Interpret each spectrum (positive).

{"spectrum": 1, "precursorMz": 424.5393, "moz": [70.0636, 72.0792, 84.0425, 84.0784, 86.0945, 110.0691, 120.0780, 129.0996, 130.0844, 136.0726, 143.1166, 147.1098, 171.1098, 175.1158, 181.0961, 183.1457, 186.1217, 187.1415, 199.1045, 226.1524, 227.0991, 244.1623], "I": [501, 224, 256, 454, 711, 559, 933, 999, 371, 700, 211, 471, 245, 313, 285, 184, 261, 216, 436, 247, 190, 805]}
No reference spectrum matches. No confident formula. Low-mass fragments fit 147.1098 C6H15N2O2+, 86.0945 C5H12N+, 84.0784 C5H10N+, 72.0792 C4H10N+, 70.0636 C4H8N+. Commonly read as 86.0945 (leucine or isoleucine immonium), 84.0784 (lysine or pipecolate immonium), 70.0636 (proline immonium), though other structures fit. tR 170 s.

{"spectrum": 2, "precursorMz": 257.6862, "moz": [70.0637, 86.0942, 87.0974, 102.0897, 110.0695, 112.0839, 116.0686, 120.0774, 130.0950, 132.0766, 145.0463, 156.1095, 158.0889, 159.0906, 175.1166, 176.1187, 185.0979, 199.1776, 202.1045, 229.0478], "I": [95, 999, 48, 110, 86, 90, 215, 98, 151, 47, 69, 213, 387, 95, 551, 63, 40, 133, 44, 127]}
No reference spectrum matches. No confident formula. tR 170 s.

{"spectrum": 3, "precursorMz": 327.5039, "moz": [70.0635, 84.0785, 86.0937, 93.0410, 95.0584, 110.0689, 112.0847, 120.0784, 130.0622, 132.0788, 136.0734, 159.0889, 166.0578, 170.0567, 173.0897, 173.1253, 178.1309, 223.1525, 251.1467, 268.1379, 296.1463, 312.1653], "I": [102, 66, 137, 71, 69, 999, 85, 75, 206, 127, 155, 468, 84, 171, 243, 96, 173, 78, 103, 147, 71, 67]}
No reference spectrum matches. No confident formula. Low-mass fragments fit 84.0785 C5H10N+, 70.0635 C4H8N+. tR 171 s.

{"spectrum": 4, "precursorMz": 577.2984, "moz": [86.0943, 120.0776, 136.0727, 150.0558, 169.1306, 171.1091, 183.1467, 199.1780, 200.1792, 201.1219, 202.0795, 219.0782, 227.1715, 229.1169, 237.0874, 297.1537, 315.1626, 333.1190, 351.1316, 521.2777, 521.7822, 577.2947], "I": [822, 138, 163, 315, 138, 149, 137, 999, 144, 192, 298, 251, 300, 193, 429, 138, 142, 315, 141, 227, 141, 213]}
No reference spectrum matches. No confident formula. Low-mass fragments fit 86.0943 C5H12N+. Commonly read as 86.0943 (leucine or isoleucine immonium), though other structures fit. tR 171 s.

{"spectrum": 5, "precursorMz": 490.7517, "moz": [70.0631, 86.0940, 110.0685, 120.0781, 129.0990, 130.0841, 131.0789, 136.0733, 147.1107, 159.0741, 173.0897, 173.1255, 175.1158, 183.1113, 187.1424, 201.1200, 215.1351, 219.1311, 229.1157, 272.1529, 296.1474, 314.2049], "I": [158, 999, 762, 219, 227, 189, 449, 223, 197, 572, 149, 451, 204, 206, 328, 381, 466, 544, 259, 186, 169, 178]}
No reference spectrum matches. No confident formula. Low-mass fragments fit 131.0789 C5H11N2O2+, 86.0940 C5H12N+, 70.0631 C4H8N+. Commonly read as 86.0940 (leucine or isoleucine immonium), 70.0631 (proline immonium), though other structures fit. tR 172 s.

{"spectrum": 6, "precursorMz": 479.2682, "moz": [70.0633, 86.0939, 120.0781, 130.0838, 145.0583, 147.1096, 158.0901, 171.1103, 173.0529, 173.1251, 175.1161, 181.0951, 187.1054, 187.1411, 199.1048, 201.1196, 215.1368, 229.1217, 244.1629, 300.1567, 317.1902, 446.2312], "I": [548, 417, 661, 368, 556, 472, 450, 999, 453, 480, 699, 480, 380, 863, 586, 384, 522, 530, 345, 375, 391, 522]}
Ion formula probably C23H40N2NaO7+. This spectrum alone may not be enough to confirm it. (p = 0.54). tR 172 s.
Fragment ions: 70.0633: C4H8N+; 86.0939: C5H12N+; 130.0838: C6H12NO2+; 173.1251: C8H17N2O2+; 187.1411: C9H19N2O2+; 229.1217: C15H17O2+; 244.1629: C14H23NNaO+; 300.1567: C16H23NNaO3+

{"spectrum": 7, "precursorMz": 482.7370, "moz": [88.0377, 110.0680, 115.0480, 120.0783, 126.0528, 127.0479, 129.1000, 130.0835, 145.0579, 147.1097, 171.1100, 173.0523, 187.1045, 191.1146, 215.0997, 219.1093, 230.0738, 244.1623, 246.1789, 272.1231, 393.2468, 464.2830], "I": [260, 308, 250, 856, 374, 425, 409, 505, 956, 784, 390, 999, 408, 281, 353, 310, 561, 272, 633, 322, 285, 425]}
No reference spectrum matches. No confident formula. Low-mass fragments fit 173.0523 C6H9N2O4+, 145.0579 C5H9N2O3+, 115.0480 C4H7N2O2+, 88.0377 C3H6NO2+. tR 172 s.

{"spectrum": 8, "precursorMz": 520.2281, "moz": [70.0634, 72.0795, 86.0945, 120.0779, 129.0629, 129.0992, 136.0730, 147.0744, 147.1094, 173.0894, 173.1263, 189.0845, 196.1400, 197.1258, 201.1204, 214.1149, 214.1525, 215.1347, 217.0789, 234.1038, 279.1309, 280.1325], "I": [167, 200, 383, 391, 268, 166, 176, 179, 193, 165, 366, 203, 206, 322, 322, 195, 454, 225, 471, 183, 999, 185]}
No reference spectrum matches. No confident formula. Low-mass fragments fit 86.0945 C5H12N+, 72.0795 C4H10N+, 70.0634 C4H8N+. Commonly read as 86.0945 (leucine or isoleucine immonium), 70.0634 (proline immonium), though other structures fit. tR 173 s.

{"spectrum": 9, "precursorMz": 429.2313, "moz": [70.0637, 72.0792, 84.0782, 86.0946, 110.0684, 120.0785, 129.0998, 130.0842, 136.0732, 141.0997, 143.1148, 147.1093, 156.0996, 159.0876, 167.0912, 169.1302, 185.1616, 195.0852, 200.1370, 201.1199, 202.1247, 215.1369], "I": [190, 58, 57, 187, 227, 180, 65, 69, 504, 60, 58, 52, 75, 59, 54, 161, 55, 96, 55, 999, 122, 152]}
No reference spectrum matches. No confident formula. Low-mass fragments fit 86.0946 C5H12N+, 84.0782 C5H10N+, 72.0792 C4H10N+, 70.0637 C4H8N+. Commonly read as 86.0946 (leucine or isoleucine immonium), 70.0637 (proline immonium), though other structures fit. tR 173 s.

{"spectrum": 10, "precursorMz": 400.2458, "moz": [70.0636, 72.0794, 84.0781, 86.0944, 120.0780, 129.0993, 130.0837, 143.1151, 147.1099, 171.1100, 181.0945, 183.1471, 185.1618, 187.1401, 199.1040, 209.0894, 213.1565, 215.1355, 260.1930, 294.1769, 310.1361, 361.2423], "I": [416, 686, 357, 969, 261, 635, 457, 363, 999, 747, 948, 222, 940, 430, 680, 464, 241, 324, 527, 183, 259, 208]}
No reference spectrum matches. No confident formula. Low-mass fragments fit 147.1099 C6H15N2O2+, 86.0944 C5H12N+, 72.0794 C4H10N+, 70.0636 C4H8N+. Commonly read as 86.0944 (leucine or isoleucine immonium), 70.0636 (proline immonium), though other structures fit. tR 174 s.

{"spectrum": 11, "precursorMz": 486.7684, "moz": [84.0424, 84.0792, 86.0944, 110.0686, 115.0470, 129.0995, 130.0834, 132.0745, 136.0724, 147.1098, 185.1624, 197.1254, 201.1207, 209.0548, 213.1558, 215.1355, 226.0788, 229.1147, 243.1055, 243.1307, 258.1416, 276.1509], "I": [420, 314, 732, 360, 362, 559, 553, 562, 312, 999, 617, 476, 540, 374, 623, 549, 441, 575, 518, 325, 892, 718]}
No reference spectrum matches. No confident formula. Low-mass fragments fit 147.1098 C6H15N2O2+, 86.0944 C5H12N+, 84.0792 C5H10N+. Commonly read as 86.0944 (leucine or isoleucine immonium), 84.0792 (lysine or pipecolate immonium), though other structures fit. tR 175 s.

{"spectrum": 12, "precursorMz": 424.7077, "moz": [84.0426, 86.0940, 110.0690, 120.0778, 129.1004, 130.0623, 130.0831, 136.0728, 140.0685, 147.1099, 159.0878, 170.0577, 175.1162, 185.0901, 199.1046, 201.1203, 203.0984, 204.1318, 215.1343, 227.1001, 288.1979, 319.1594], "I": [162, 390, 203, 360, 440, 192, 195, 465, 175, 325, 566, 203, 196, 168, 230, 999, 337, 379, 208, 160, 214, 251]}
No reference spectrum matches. No confident formula. Low-mass fragments fit 147.1099 C6H15N2O2+, 86.0940 C5H12N+. Commonly read as 86.0940 (leucine or isoleucine immonium), though other structures fit. tR 175 s.

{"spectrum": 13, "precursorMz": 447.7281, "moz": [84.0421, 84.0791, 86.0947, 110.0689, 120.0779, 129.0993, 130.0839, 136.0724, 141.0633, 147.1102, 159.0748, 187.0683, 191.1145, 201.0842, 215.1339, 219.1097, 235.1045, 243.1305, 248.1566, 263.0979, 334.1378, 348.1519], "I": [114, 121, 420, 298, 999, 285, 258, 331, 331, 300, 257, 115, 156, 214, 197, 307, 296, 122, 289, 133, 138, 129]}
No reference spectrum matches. No confident formula. Low-mass fragments fit 147.1102 C6H15N2O2+, 86.0947 C5H12N+, 84.0791 C5H10N+. Commonly read as 86.0947 (leucine or isoleucine immonium), though other structures fit. tR 176 s.

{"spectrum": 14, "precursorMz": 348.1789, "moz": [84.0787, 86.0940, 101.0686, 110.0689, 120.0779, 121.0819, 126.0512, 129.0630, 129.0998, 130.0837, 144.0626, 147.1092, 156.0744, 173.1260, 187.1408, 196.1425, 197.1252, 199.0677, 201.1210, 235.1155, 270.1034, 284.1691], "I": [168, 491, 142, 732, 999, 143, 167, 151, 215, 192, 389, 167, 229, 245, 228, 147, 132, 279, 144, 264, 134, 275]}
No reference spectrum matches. No confident formula. Low-mass fragments fit 101.0686 C4H9N2O+, 86.0940 C5H12N+, 84.0787 C5H10N+. Commonly read as 86.0940 (leucine or isoleucine immonium), 84.0787 (lysine or pipecolate immonium), though other structures fit. tR 176 s.

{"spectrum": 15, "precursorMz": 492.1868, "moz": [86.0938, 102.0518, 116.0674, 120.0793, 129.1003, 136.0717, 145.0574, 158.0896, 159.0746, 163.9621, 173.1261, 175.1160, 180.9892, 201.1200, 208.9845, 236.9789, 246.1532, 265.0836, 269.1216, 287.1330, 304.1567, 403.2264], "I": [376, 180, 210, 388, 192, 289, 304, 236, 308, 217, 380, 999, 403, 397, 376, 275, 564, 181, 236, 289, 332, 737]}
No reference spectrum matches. No confident formula. tR 176 s.

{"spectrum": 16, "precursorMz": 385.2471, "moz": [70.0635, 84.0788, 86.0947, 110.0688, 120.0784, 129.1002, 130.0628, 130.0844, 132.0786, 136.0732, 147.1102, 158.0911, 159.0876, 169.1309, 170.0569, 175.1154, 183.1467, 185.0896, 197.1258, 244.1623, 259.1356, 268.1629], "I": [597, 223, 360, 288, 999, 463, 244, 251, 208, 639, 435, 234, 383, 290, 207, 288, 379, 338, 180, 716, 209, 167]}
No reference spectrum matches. No confident formula. Low-mass fragments fit 147.1102 C6H15N2O2+, 86.0947 C5H12N+, 84.0788 C5H10N+, 70.0635 C4H8N+. Commonly read as 86.0947 (leucine or isoleucine immonium), 84.0788 (lysine or pipecolate immonium), 70.0635 (proline immonium), though other structures fit. tR 177 s.

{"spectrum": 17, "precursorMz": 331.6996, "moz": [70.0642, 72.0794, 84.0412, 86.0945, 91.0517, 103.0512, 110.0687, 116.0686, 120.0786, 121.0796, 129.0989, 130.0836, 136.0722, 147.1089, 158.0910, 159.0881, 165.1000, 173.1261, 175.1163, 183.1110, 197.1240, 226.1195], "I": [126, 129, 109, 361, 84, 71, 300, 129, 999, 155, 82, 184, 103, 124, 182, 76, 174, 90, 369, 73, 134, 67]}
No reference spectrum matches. No confident formula. Low-mass fragments fit 116.0686 C5H10NO2+, 86.0945 C5H12N+, 72.0794 C4H10N+, 70.0642 C4H8N+. Commonly read as 86.0945 (leucine or isoleucine immonium), though other structures fit. tR 178 s.

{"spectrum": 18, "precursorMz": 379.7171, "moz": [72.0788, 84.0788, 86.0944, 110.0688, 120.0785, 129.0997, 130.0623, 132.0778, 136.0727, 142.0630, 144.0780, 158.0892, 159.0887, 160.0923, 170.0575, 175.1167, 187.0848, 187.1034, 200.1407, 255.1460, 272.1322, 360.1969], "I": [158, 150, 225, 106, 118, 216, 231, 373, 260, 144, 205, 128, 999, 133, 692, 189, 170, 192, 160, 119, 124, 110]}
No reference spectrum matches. No confident formula. Low-mass fragments fit 86.0944 C5H12N+, 84.0788 C5H10N+, 72.0788 C4H10N+. Commonly read as 86.0944 (leucine or isoleucine immonium), though other structures fit. tR 179 s.

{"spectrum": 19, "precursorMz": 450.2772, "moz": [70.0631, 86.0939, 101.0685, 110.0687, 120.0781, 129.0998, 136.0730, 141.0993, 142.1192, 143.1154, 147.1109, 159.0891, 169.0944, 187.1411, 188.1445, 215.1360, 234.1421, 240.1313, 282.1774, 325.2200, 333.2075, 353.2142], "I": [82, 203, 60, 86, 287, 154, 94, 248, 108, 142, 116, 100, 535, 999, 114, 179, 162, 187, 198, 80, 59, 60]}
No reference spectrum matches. No confident formula. Low-mass fragments fit 101.0685 C4H9N2O+, 86.0939 C5H12N+, 70.0631 C4H8N+. Commonly read as 86.0939 (leucine or isoleucine immonium), though other structures fit. tR 179 s.

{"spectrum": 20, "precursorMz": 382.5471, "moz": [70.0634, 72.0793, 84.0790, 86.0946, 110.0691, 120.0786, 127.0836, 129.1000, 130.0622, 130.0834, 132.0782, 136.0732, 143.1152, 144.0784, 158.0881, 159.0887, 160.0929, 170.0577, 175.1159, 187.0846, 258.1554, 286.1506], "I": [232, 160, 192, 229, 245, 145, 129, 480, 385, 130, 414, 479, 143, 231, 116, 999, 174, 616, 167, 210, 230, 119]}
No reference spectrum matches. No confident formula. Low-mass fragments fit 86.0946 C5H12N+, 84.0790 C5H10N+, 72.0793 C4H10N+, 70.0634 C4H8N+. Commonly read as 86.0946 (leucine or isoleucine immonium), 84.0790 (lysine or pipecolate immonium), 70.0634 (proline immonium), though other structures fit. tR 179 s.

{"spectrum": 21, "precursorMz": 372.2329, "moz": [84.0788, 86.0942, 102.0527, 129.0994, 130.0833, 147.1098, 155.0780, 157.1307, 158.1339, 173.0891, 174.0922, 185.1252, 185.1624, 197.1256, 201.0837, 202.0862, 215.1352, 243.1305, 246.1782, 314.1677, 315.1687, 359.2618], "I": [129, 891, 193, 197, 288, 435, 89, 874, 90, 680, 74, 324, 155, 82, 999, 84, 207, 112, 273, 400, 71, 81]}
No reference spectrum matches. No confident formula. Low-mass fragments fit 147.1098 C6H15N2O2+, 102.0527 C4H8NO2+, 86.0942 C5H12N+, 84.0788 C5H10N+. Commonly read as 86.0942 (leucine or isoleucine immonium), though other structures fit. tR 180 s.

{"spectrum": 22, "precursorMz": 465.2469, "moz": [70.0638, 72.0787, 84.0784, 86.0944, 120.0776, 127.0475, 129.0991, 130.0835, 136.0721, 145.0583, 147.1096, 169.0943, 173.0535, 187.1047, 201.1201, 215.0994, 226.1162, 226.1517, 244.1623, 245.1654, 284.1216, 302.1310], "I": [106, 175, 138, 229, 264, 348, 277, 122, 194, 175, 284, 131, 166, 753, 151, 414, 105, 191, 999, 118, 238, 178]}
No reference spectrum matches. No confident formula. Low-mass fragments fit 145.0583 C5H9N2O3+, 86.0944 C5H12N+, 84.0784 C5H10N+, 72.0787 C4H10N+, 70.0638 C4H8N+. Commonly read as 86.0944 (leucine or isoleucine immonium), though other structures fit. tR 181 s.

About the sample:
Sample origin: Mus musculus
Instrument: maXis
Method: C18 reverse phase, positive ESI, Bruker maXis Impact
Health: unhealthy (Salmonella infected)
Extract: 50% methanol
Material: feces
Time: day 15
Sex: female
Treatment: Salmonella infection
Study: SEED - Mouse Fecal Samples
Repository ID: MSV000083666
